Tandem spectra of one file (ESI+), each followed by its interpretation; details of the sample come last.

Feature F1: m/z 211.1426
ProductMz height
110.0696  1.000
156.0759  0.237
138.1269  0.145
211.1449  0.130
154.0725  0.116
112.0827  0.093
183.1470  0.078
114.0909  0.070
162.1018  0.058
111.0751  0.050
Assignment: The ion is C11H19N2O2+. This scan alone may not settle the call. Much of the strong signal is not assigned to this ion. Observed at 51 s.

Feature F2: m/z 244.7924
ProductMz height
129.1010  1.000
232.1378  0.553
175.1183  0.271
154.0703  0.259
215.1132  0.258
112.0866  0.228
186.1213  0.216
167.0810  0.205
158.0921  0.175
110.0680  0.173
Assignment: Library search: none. No confident formula. Observed at 51 s.

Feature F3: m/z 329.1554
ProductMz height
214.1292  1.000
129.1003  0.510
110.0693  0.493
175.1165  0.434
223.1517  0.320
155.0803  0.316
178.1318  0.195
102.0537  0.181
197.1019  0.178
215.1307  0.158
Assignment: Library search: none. No confident formula. Fragments with one fitting formula: 102.0537 C4H8NO2+. Observed at 59 s.

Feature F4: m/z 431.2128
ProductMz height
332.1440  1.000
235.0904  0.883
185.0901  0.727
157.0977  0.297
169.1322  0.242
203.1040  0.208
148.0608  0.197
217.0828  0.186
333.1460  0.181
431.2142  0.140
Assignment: C18H31N4O8+; most likely C18H30N4O8 as [M+H]+. No structure assigned. Class: Polypeptides. Observed at 111 s.
Candidates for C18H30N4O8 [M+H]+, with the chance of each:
CC(C)C(N)C(=O)N1CCCC1C(=O)NC(CO)C(=O)NC(CCC(=O)O)C(=O)O (in silico) (0.19)
none of these (0.81)

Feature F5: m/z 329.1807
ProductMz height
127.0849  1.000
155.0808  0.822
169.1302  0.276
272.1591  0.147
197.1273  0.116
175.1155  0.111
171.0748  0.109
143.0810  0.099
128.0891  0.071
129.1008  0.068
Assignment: Ion formula probably C14H25N4O5+. This scan alone may not settle the call. Observed at 112 s.

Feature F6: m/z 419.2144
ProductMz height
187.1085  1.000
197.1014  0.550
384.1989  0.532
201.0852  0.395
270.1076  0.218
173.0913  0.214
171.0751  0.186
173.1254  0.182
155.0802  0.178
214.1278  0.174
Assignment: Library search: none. No confident formula. Fragments with one fitting formula: 173.0913 C7H13N2O3+. Observed at 138 s.

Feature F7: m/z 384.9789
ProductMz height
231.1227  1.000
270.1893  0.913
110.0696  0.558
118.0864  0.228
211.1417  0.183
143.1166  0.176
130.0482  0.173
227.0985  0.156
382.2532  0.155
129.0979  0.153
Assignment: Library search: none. No confident formula. Fragments with one fitting formula: 118.0864 C5H12NO2+. Observed at 196 s.

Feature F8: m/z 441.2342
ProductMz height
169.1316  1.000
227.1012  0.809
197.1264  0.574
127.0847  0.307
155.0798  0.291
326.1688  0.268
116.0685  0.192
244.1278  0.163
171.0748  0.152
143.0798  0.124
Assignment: Ion formula probably C20H33N4O7+. The call may need more than this one scan. Observed at 214 s.

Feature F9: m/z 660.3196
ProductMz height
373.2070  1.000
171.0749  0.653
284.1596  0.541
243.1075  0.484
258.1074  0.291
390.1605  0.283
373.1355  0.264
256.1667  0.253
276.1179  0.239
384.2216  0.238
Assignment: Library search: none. No confident formula. Observed at 223 s.

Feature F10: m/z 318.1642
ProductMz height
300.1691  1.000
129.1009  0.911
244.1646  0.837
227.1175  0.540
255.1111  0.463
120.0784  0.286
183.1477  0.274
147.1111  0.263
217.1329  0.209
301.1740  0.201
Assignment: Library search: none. No confident formula. Mass differences fit C2H2O3 to 244.1646. Observed at 224 s.

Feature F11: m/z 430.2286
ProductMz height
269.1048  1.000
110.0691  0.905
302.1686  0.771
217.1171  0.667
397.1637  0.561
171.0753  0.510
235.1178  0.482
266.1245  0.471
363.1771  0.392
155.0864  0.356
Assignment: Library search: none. No confident formula. Fragments with one fitting formula: 171.0753 C7H11N2O3+. Observed at 227 s.

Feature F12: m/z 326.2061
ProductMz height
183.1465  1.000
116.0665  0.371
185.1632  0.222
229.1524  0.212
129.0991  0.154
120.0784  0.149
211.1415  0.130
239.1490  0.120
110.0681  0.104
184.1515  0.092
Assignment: Ion formula probably C16H28N3O4+. The call may need more than this one scan. Observed at 238 s.

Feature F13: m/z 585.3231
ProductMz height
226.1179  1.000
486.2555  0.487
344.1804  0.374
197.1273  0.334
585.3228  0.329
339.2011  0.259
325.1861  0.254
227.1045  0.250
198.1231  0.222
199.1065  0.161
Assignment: C26H45N6O9+; most likely C26H44N6O9 as [M+H]+. No structure assigned. Observed at 244 s.
Candidates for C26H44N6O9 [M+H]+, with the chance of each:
CC(C)CC(NC(=O)C(CCC(N)=O)NC(=O)C1CCCN1C(=O)C(N)C(C)C)C(=O)NC(CCC(=O)O)C(=O)O (0.11)
none of these (0.89)

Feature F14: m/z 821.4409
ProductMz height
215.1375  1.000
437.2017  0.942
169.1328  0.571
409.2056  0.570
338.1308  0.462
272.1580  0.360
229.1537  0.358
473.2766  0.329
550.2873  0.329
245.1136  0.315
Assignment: C38H61N8O12+; most likely C38H60N8O12 as [M+H]+. No structure assigned. This scan alone may not settle the call. Observed at 331 s.
Candidates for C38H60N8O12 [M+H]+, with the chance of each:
CC(C)CC(NC(=O)C(NC(=O)C1CCCN1C(=O)C(CCC(=O)O)NC(=O)C1CCC(=O)N1)C(C)C)C(=O)NCC(=O)N1CCCC1C(=O)NC(C(=O)O)C(C)C (in silico) (0.16)
none of these (0.84)

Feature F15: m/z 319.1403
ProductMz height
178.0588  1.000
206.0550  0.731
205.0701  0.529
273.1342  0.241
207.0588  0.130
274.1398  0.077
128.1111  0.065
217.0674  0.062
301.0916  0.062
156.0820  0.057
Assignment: C15H19N4O4+; most likely C15H18N4O4 as [M+H]+. No structure assigned. Class: Carboxylic acids and derivatives. Observed at 378 s.

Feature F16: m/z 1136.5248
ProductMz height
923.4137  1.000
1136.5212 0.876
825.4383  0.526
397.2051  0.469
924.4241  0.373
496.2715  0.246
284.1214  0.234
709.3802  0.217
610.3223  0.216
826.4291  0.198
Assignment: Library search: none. No confident formula. Observed at 391 s.

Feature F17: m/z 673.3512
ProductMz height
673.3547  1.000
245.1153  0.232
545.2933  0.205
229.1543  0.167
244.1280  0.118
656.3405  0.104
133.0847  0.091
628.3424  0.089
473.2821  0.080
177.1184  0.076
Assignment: C31H50N6NaO9+; most likely C31H50N6O9 as [M+Na]+. No structure assigned. This scan alone may not settle the call. Observed at 404 s.

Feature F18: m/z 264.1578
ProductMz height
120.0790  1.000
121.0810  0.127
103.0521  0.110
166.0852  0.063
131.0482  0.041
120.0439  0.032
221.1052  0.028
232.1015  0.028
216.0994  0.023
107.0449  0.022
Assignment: The ion is C15H22NO3+. This scan alone may not settle the call. Observed at 458 s.

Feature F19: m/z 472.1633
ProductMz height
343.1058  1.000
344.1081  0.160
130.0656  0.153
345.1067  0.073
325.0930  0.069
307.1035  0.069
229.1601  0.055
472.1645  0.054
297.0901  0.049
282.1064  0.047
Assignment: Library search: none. Ranked ion formulas (unconfirmed): C16H37NNaO7P2S+ (100% of fragment height). If right, neutral C16H37NO7P2S, [M+Na]+. Fragments with one fitting formula: 130.0656 C9H8N+. Often a marker: 130.0656 (indole methylene); isomers are possible. Observed at 494 s.

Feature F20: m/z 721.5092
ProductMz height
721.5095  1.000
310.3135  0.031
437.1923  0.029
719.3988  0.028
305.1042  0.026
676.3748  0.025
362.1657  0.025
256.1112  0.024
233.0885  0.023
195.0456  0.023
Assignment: Ion formula probably C36H74NaO12+. This ion alone may not settle the call. Observed at 584 s.

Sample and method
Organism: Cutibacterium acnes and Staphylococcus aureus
Instrument: maXis
Study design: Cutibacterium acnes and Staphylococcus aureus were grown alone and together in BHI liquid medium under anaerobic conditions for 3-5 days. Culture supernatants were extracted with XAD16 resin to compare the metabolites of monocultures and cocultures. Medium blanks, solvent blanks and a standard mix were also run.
Run details: strain: KPA171202 and JE2; setting: anaerobic culture; material: culture supernatant XAD16 extract; method: C18 reversed phase, ESI positive, maXis Q-TOF; medium: BHI liquid medium; treatment: coculture
Title: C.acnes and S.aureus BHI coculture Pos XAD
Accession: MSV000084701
